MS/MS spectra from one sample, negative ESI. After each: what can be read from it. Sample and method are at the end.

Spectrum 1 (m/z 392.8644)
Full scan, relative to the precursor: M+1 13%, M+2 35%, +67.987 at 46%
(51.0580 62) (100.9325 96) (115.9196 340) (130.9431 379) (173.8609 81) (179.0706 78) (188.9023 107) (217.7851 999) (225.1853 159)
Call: Likely inorganic or metal-containing ion. (p = 0.65). tR 663 s. Collision energy 40.

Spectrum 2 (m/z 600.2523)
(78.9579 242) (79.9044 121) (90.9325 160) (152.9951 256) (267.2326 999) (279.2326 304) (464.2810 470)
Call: Tentative formulas, best first: C35H39NO6P- (81% of fragment height). The spectrum may be mixed. tR 663 s. Collision energy 40.

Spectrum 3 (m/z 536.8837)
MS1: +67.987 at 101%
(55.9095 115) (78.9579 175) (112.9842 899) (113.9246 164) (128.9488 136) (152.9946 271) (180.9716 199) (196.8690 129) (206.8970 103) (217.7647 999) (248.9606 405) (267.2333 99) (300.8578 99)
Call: Likely inorganic or metal-containing ion. (p = 0.65). tR 664 s. Collision energy 40.

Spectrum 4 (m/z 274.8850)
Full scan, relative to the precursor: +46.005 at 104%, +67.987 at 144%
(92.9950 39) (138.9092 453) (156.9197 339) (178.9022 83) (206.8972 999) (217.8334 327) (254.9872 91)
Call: Likely inorganic or metal-containing ion. (p = 0.80). tR 664 s. Collision energy 40.

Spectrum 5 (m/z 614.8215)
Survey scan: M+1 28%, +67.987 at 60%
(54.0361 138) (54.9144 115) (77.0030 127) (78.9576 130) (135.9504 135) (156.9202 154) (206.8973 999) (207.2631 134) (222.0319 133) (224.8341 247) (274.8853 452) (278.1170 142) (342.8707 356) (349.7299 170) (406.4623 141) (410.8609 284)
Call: Likely inorganic or metal-containing ion. (p = 0.65). tR 664 s. Collision energy 40.

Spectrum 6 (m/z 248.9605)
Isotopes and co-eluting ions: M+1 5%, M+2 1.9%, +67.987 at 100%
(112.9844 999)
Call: Probably not a sample metabolite as such: salt cluster ion, C4O4F6Na-. (p = 0.97). tR 665 s. Collision energy 40.

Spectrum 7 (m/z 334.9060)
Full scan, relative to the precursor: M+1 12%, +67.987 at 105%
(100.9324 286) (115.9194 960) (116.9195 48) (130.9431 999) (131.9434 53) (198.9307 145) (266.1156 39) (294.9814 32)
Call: Likely inorganic or metal-containing ion. (p = 0.80). tR 665 s. Collision energy 40.

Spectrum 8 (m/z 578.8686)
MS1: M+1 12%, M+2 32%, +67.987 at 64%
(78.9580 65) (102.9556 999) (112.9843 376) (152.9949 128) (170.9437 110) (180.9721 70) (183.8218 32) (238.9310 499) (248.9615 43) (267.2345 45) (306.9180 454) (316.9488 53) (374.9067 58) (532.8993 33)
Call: Likely inorganic or metal-containing ion. (p = 0.80). tR 665 s. Collision energy 40.

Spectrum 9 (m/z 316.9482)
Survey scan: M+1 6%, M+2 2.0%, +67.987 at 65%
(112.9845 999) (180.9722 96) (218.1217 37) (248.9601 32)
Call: Probably not a sample metabolite as such: salt cluster ion, C5HO6F6Na2-. (p = 0.95). tR 665 s. Collision energy 40.

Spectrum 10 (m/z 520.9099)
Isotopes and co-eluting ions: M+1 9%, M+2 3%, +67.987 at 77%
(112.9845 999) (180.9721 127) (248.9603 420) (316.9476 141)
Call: Likely inorganic or metal-containing ion. (p = 0.80). tR 665 s. Collision energy 40.

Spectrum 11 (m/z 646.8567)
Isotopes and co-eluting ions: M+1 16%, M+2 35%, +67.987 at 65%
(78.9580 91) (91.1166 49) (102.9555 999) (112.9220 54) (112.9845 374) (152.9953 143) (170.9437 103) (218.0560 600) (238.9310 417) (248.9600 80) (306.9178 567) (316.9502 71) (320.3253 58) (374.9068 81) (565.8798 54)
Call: Likely inorganic or metal-containing ion. (p = 0.80). tR 665 s. Collision energy 40.

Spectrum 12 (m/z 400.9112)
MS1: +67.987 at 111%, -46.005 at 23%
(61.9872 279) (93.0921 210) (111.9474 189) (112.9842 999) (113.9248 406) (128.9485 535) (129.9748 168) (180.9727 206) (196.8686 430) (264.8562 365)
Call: Likely inorganic or metal-containing ion. A better scan would help confirm this. (p = 0.78). tR 666 s. Collision energy 40.

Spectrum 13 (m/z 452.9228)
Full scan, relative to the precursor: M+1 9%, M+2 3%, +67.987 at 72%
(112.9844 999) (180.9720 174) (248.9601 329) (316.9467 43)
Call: Likely inorganic or metal-containing ion. (p = 0.80). tR 667 s. Collision energy 40.

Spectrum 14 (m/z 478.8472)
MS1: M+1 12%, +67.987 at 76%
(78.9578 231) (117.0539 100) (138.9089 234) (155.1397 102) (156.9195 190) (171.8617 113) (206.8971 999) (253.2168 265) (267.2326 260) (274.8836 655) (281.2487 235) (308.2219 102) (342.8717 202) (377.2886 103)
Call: Likely inorganic or metal-containing ion. (p = 0.80). tR 667 s. Collision energy 40.

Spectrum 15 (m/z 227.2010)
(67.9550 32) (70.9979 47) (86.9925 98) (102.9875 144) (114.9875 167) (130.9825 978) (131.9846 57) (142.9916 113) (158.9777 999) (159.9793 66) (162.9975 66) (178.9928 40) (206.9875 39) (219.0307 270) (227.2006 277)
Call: The ion is C14H27O2-. Possibly formed in the source. Some main peaks are unassigned, so the spectrum may be mixed. The spectrum may be mixed. tR 667 s. Collision energy 40.

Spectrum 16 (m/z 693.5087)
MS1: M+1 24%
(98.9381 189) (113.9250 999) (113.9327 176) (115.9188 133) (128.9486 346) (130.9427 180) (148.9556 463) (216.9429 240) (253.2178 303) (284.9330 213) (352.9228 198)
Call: Likely inorganic or metal-containing ion. (p = 0.80). tR 668 s. Collision energy 40.

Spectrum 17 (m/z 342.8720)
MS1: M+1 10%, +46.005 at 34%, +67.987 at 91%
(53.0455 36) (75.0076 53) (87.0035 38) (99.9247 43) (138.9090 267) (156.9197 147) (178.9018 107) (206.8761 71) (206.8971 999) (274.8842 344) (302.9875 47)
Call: Likely inorganic or metal-containing ion. (p = 0.80). tR 669 s. Collision energy 40.

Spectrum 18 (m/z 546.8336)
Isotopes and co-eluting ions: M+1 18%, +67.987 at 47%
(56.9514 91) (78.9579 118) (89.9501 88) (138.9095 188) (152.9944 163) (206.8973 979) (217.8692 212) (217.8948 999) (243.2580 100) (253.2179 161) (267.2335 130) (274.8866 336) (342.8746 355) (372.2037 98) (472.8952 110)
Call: Likely inorganic or metal-containing ion. (p = 0.65). tR 669 s. Collision energy 40.

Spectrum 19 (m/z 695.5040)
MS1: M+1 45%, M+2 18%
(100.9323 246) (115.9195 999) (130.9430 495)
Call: Likely inorganic or metal-containing ion. (p = 0.80). tR 669 s. Collision energy 40.

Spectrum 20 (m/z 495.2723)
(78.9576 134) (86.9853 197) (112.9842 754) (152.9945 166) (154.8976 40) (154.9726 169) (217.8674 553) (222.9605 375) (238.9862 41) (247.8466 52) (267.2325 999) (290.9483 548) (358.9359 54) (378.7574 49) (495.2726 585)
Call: The ion is C23H44O9P-. Some main peaks are unassigned, so the spectrum may be mixed. The spectrum may be mixed. tR 670 s. Collision energy 40.

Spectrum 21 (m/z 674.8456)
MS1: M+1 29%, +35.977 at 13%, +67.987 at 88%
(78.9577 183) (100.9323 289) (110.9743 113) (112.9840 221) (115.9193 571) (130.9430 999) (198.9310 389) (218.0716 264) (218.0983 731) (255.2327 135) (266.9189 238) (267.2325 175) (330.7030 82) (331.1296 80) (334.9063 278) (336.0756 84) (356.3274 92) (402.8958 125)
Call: Likely inorganic or metal-containing ion. (p = 0.80). tR 670 s. Collision energy 40.

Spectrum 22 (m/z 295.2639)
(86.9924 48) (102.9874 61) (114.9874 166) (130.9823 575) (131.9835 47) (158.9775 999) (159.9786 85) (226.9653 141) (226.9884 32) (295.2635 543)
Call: Ion formula probably C19H35O2-. Another ion of the same compound would help confirm this. Some main peaks are unassigned, so the spectrum may be mixed. The spectrum may be mixed. tR 670 s. Collision energy 40.

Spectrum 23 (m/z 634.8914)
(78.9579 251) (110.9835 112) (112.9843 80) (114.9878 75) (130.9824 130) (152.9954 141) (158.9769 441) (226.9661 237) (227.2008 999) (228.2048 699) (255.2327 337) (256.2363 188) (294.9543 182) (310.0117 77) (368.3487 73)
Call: Likely inorganic or metal-containing ion. A better scan would help confirm this. (p = 0.78) The spectrum may be mixed. tR 670 s. Collision energy 40.

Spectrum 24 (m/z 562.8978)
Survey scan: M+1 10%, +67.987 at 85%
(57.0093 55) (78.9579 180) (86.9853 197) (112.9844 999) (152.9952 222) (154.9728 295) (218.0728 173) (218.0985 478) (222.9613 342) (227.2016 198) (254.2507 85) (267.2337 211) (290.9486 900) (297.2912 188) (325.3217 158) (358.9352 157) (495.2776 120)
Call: Likely inorganic or metal-containing ion. (p = 0.80). tR 671 s. Collision energy 40.

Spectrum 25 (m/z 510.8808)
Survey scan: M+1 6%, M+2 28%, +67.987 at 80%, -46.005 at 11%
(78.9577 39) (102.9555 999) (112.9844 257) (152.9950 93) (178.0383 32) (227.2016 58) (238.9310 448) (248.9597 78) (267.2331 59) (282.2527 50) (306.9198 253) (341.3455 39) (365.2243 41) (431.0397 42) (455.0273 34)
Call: Likely inorganic or metal-containing ion. (p = 0.80). tR 671 s. Collision energy 40.

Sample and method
Source: Edwardsiella tarda
Acquired on: Agilent 6470A
Time: 5 h
Material: Bacterial cells
Strain: ATCC 15947
Medium: M9 minimal medium
Treatment: exogenous L-arginine
This injection: sample source: Wild-type
Data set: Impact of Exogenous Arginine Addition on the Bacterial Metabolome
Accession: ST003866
